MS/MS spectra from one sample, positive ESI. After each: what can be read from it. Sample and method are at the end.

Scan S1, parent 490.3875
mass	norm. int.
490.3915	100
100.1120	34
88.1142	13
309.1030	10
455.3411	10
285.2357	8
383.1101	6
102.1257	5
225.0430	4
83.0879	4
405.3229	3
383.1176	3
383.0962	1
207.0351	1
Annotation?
Ion formula probably C30H52NO4+. A better scan would help confirm this. Retention 178 s.

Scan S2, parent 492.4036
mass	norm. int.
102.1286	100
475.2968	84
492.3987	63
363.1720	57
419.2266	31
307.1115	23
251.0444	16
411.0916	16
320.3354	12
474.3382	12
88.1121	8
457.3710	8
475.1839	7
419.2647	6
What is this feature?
Low-mass fragments fit 102.1286 C6H16N+, 88.1121 C5H14N+. Retention 179 s.

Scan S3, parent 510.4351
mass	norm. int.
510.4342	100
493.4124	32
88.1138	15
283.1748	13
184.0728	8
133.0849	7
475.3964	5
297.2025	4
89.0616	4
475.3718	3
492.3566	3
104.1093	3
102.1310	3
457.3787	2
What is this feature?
C27H60NO7+; most likely C27H56O7 as [M+NH4]+. No structure assigned. Class: Organooxygen compounds. A better scan would help confirm this. Estimated probability 0.91. Retention 176 s.
Ranked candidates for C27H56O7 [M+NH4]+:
- CCCCCCCCCCCCCCCOCCOCCOCCOCCOCCOCCO: 0.46
- none of these: 0.54
Peak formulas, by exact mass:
- 283.1748 = C12H27O7+
- 493.4124 = C27H57O7+
- 510.4342 = C27H60NO7+ (precursor)

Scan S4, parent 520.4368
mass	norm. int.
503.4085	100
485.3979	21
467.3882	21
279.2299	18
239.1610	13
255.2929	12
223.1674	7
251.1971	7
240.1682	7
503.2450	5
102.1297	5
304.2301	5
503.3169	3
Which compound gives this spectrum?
Ranked ion formulas (unconfirmed): C32H58NO4+ (53% of fragment height). If C32H58NO4+: fragment formulas: 503.4085 C32H55O4+, 485.3979 C32H53O3+, 467.3882 C32H51O2+. Retention 168 s.

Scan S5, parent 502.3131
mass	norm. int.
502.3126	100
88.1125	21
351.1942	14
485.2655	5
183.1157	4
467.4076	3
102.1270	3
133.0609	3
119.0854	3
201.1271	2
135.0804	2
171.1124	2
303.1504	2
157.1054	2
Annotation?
Low-mass fragments fit 119.0854 C9H11+, 102.1270 C6H16N+, 88.1125 C5H14N+. Retention 175 s.

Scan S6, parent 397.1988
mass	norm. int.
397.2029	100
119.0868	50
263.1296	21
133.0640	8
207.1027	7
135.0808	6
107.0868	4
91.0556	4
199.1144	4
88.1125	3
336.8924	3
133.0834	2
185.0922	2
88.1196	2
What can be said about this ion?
The ion is C24H29O5+. Estimated probability 0.94. Retention 178 s.
Ranked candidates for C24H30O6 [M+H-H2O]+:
- Dimethyldibenzylidene sorbitol, Cc1ccc(C2OC3COC(c4ccc(C)c(C)c4)OC3C(C(O)CO)O2)cc1C: 0.21
- Cc1ccc(C)c(C2OC3COC(c4cc(C)ccc4C)OC3C(C(O)CO)O2)c1: 0.04
- none of these: 0.75
Peak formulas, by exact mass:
- 107.0868 = C8H11+
- 119.0868 = C9H11+
- 133.0640 = C9H9O+
- 135.0808 = C9H11O+
- 207.1027 = C12H15O3+
- 263.1296 = C15H19O4+
- 397.2029 = C24H29O5+ (precursor)

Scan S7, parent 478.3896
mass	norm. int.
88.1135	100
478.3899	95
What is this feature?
Ion formula probably C29H52NO4+. A better scan would help confirm this. Retention 167 s.

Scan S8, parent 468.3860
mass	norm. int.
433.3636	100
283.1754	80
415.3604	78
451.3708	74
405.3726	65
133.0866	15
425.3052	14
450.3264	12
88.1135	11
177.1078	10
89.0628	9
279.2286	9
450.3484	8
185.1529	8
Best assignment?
Low-mass fragments fit 133.0866 C6H13O3+. Retention 173 s.

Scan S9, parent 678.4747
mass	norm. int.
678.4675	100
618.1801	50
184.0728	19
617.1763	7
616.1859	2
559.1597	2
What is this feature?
Ion formula probably C35H69NO9P+. Retention 179 s.

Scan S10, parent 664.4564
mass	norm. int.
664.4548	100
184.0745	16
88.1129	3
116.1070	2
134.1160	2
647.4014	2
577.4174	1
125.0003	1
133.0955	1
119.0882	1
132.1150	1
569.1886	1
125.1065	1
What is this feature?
Ion formula probably C34H67NO9P+. A better scan would help confirm this. Estimated probability 0.74. Retention 174 s.
Peak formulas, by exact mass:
- 88.1129 = C5H14N+
- 116.1070 = C6H14NO+
- 125.0003 = C2H6O4P+
- 184.0745 = C5H15NO4P+
- 664.4548 = C34H67NO9P+ (precursor)

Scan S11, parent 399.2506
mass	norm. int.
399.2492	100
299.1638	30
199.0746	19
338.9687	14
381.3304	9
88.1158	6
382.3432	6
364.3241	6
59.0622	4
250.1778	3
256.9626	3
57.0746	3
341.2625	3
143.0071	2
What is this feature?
Likely Tri(butoxyethyl)phosphate, CCCCOCCOP(=O)(OCCOCCCC)OCCOCCCC or a close isomer (C18H39O7P, [M+H]+). Retention 178 s.

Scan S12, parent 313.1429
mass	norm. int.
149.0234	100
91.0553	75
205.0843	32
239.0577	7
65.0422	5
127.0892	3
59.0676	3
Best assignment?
Likely Benzyl butyl phthalate, CCCCOC(=O)c1ccccc1C(=O)OCc1ccccc1 or a close isomer (C19H20O4, [M+H]+). A better scan would help confirm this. Estimated probability 0.80. Retention 172 s.
Ranked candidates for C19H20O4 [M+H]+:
- Benzyl butyl phthalate, CCCCOC(=O)c1ccccc1C(=O)OCc1ccccc1: 0.80
- none of these: 0.20
Peak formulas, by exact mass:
- 91.0553 = C7H7+
- 149.0234 = C8H5O3+

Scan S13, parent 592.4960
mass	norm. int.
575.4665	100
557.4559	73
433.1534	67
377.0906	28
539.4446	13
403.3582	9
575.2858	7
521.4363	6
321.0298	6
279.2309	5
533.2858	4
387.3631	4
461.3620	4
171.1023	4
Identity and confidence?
C36H66NO5+; most likely C36H62O5 as [M+NH4]+. No structure assigned. Estimated probability 0.85. Retention 168 s.
Peak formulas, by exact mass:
- 279.2309 = C18H31O2+
- 387.3631 = C27H47O+
- 403.3582 = C27H47O2+
- 461.3620 = C29H49O4+
- 521.4363 = C36H57O2+
- 539.4446 = C36H59O3+
- 557.4559 = C36H61O4+
- 575.4665 = C36H63O5+

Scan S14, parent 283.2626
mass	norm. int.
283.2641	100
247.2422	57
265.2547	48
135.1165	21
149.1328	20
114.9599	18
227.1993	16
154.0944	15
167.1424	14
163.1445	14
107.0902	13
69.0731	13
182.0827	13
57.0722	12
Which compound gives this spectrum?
Mass differences fit 2 H2O to 247.2422, C4H8 to 227.1993. Retention 180 s.

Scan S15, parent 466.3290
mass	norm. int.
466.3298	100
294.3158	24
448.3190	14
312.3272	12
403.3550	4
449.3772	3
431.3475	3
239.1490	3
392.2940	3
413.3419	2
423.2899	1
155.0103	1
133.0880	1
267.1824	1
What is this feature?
Probably LPE O-18:1, C23H48NO6P, as [M+H]+. Estimated probability 0.90. Retention 173 s.
Peak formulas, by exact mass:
- 155.0103 = C3H8O5P+
- 294.3158 = C20H40N+
- 312.3272 = C20H42NO+
- 392.2940 = C20H43NO4P+
- 423.2899 = C21H44O6P+
- 448.3190 = C23H47NO5P+
- 466.3298 = C23H49NO6P+ (precursor)

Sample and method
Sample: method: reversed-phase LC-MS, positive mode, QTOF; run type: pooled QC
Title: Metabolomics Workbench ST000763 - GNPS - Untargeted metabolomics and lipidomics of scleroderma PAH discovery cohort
